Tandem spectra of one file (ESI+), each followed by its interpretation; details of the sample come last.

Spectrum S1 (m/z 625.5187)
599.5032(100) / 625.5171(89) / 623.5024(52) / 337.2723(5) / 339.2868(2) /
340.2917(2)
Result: Best ion formula, uncertain: C41H69O4+. RT = 8.9 min.
Assigned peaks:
  337.2723 C21H37O3+
  599.5032 C39H67O4+ (C2H2 lost)
  625.5171 C41H69O4+ (precursor)

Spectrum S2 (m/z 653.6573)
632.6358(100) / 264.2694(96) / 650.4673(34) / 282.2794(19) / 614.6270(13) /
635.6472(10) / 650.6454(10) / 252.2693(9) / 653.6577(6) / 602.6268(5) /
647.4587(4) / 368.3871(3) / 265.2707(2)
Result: Best ion formula, uncertain: C41H85N2O3+. Much of the strong signal is not assigned to this ion. RT = 8.9 min

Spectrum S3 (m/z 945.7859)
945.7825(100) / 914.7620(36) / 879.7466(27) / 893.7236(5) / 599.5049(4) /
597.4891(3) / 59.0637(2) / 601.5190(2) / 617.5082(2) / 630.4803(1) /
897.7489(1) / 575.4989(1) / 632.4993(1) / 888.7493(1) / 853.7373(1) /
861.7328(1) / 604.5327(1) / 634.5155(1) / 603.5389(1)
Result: Best ion formula, uncertain: C57H105N2O8+. Another ion of the same compound would help confirm this. RT = 9.0 min

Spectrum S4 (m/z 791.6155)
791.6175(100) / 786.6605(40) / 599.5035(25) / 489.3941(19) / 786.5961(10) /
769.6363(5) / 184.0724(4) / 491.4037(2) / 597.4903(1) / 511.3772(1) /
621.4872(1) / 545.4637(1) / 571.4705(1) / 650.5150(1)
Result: Ion formula C49H84NaO6+; adduct and structure open. Another ion of the same compound would help confirm this. RT = 9.1 min

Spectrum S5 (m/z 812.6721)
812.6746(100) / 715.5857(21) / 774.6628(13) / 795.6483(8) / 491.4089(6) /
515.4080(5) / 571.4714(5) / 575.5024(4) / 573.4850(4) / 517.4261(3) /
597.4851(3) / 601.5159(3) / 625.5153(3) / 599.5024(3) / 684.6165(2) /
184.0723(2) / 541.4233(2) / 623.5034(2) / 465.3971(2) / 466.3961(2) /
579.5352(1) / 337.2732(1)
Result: Best ion formula, uncertain: C51H90NO6+. A better scan would help confirm this. Confidence 0.62. RT = 9.2 min.
Assigned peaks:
  184.0723 C9H12O4+•
  337.2732 C21H37O3+
  491.4089 C31H55O4+
  515.4080 C33H55O4+
  517.4261 C33H57O4+
  541.4233 C35H57O4+
  571.4714 C37H63O4+
  573.4850 C37H65O4+
  575.5024 C37H67O4+
  579.5352 C37H71O4+
  597.4851 C39H65O4+
  599.5024 C39H67O4+
  601.5159 C39H69O4+
  623.5034 C41H67O4+ (C10H23NO2 lost)
  625.5153 C41H69O4+ (C10H21NO2 lost)
  684.6165 C41H82NO6+ (C10H8 lost)
  715.5857 C45H79O6+ (C6H11N lost)
  774.6628 C48H88NO6+ (C3H2 lost)
  795.6483 C51H87O6+ (NH3 lost)
  812.6746 C51H90NO6+ (precursor)

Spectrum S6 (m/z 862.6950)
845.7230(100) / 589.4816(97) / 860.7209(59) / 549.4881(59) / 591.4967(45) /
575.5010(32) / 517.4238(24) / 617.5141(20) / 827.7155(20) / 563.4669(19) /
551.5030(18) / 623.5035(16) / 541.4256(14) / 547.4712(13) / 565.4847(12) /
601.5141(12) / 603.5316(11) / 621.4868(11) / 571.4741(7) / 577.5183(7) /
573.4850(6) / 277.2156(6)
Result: Ion formula C55H92NO6+; adduct and structure open. Class: Glycerolipids. Confidence 0.94. RT = 9.3 min.
Assigned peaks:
  277.2156 C18H29O2+
  517.4238 C33H57O4+
  541.4256 C35H57O4+
  547.4712 C35H63O4+
  549.4881 C35H65O4+
  551.5030 C35H67O4+
  563.4669 C35H63O5+
  571.4741 C37H63O4+
  573.4850 C37H65O4+
  575.5010 C37H67O4+
  577.5183 C37H69O4+
  589.4816 C37H65O5+
  591.4967 C37H67O5+
  603.5316 C39H71O4+
  617.5141 C39H69O5+
  621.4868 C41H65O4+
  623.5035 C41H67O4+

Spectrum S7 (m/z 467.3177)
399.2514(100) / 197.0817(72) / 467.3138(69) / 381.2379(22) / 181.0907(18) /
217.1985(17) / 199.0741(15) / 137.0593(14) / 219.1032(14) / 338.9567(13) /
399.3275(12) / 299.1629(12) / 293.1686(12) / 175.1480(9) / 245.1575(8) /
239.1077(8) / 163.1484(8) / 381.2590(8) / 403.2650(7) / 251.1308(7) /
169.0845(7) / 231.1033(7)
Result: Low-mass fragments fit 163.1484 C12H19+. RT = 10.0 min

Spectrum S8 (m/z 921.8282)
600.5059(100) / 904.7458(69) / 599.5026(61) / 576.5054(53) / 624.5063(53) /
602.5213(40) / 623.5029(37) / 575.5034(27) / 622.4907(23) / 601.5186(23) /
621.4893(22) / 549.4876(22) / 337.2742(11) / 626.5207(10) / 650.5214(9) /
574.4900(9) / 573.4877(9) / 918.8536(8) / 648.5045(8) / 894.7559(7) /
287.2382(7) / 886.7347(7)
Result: Best ion formula, uncertain: C61H109O5+. RT = 10.0 min

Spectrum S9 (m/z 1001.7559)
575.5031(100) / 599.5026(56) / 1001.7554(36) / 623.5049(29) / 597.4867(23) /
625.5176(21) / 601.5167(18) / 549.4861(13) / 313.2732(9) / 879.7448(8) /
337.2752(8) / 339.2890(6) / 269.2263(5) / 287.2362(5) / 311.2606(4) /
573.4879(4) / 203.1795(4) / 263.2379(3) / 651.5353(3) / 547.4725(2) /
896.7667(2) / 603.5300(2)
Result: Best ion formula, uncertain: C65H102NaO6+. RT = 10.1 min.
Assigned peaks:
  203.1795 C15H23+
  269.2263 C20H29+
  287.2362 C20H31O+
  313.2732 C19H37O3+
  337.2752 C21H37O3+
  339.2890 C21H39O3+
  623.5049 C41H67O4+
  1001.7554 C65H102NaO6+ (precursor)

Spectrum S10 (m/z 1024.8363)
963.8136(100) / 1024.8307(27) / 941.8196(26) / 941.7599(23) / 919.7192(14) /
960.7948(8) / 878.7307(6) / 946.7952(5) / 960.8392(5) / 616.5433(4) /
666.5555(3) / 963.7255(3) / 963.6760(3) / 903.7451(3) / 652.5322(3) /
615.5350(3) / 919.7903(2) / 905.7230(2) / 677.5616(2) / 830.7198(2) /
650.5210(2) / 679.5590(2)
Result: Best ion formula, uncertain: C67H110NO6+. Class: Glycerolipids. Confidence 0.74. RT = 10.3 min.
Assigned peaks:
  941.7599 C62H101O6+ (C5H9N lost)
  941.8196 C63H107NO4+•
  963.8136 C66H107O4+ (CH3NO2 lost)
  1024.8307 C67H110NO6+ (precursor)

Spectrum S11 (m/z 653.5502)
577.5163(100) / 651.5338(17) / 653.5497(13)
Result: Reads as inorganic or metal-containing ion. Confidence 0.65. RT = 10.4 min

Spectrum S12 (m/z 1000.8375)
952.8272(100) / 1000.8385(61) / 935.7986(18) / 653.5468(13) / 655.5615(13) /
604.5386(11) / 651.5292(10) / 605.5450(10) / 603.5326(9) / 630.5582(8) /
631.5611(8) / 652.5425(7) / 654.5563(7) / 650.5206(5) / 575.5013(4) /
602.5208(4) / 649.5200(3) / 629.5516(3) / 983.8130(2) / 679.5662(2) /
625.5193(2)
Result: Best ion formula, uncertain: C65H110NO6+. RT = 10.4 min

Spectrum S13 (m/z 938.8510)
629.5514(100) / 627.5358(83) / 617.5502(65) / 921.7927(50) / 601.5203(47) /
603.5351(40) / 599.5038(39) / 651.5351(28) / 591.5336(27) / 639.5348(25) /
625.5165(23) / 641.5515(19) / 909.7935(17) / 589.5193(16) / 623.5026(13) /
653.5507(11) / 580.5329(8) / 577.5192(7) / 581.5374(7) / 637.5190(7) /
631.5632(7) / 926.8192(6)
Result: Best ion formula, uncertain: C61H112NO5+. Another ion of the same compound would help confirm this. Confidence 0.56. RT = 10.4 min.
Assigned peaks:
  577.5192 C37H69O4+
  580.5329 C36H70NO4+
  589.5193 C38H69O4+
  591.5336 C38H71O4+
  599.5038 C39H67O4+
  601.5203 C39H69O4+
  603.5351 C39H71O4+
  617.5502 C40H73O4+
  625.5165 C41H69O4+
  627.5358 C41H71O4+
  629.5514 C41H73O4+
  631.5632 C41H75O4+
  639.5348 C42H71O4+
  641.5515 C42H73O4+
  653.5507 C43H73O4+

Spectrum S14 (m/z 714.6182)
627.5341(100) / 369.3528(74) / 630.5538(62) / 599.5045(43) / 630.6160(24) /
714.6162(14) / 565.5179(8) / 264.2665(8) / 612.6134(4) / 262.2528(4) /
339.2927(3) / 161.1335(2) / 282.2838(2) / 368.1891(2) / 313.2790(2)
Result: Best ion formula, uncertain: C49H80NO2+. Confidence 0.56. RT = 10.5 min.
Assigned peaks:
  262.2528 C18H32N+
  369.3528 C27H45+
  599.5045 C42H65NO+•
  627.5341 C44H69NO+•
  714.6162 C49H80NO2+ (precursor)

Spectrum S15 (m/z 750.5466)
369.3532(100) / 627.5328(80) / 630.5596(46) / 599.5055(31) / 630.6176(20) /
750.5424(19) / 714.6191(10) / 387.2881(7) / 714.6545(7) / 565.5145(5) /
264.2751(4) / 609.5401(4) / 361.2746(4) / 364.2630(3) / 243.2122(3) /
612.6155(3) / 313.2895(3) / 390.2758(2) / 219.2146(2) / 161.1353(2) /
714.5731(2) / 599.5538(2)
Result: A weak lead: PE 38:4, C43H78NO8P, [M+H-H2O]+. Confidence 0.58. RT = 10.5 min.
Assigned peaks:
  369.3532 C27H45+
  387.2881 C25H39O3+
  599.5055 C39H67O4+ (C4H10NO3P lost)
  627.5328 C41H71O4+ (C2H6NO3P lost)
  750.5424 C43H77NO7P+ (precursor)

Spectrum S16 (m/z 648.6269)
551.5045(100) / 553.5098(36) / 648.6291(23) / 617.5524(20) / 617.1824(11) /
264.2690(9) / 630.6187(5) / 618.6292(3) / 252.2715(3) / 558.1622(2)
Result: Reads as inorganic or metal-containing ion. Confidence 0.65. RT = 10.6 min

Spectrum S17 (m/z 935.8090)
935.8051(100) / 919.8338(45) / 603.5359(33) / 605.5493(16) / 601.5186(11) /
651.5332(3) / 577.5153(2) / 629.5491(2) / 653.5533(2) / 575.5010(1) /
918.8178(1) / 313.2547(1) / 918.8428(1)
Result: Best ion formula, uncertain: C61H107O6+. A better scan would help confirm this. Confidence 0.75. RT = 10.6 min.
Assigned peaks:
  601.5186 C39H69O4+
  603.5359 C39H71O4+
  605.5493 C39H73O4+
  651.5332 C43H71O4+
  935.8051 C61H107O6+ (precursor)

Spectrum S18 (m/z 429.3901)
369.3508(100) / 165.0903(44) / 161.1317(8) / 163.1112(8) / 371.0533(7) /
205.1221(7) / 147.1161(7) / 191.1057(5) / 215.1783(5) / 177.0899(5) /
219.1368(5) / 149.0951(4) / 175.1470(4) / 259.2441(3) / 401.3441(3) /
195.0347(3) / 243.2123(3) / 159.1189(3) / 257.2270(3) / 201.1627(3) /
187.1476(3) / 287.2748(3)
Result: Low-mass fragments fit 161.1317 C12H17+, 147.1161 C11H15+. RT = 10.7 min

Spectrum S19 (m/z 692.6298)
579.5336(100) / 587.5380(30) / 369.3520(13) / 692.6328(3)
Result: Reads as inorganic or metal-containing ion. Confidence 0.80. RT = 10.8 min

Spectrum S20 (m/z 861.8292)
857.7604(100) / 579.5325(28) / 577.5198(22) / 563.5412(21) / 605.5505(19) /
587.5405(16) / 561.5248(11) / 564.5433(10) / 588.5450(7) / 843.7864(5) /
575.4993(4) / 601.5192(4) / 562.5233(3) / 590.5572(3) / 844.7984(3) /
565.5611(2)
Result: Best ion formula, uncertain: C56H109O5+. Another ion of the same compound would help confirm this. RT = 10.8 min

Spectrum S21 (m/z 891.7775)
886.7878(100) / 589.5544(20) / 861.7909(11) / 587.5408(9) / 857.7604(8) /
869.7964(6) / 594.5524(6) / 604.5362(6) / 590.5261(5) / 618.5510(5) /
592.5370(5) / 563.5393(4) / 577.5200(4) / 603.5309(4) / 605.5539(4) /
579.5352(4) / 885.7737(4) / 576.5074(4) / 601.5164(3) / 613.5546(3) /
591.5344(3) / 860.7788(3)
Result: Ion formula C57H104NaO5+; adduct and structure open. Another ion of the same compound would help confirm this. Much of the strong signal is not assigned to this ion. RT = 10.8 min

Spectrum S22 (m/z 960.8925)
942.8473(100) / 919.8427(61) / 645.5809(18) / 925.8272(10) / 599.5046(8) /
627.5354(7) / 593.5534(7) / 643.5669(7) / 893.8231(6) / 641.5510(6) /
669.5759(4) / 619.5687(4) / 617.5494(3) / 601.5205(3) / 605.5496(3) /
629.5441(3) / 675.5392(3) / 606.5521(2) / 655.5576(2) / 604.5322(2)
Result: Best ion formula, uncertain: C61H118NO6+. RT = 10.8 min

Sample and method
Source: Rattus norvegicus
Preparation in this study: Lipid extraction from supraspinatus muscle.
Material: supraspinatus muscle
Setting: right shoulder
Time: 30 days after surgery
Health: rotator cuff tear
Data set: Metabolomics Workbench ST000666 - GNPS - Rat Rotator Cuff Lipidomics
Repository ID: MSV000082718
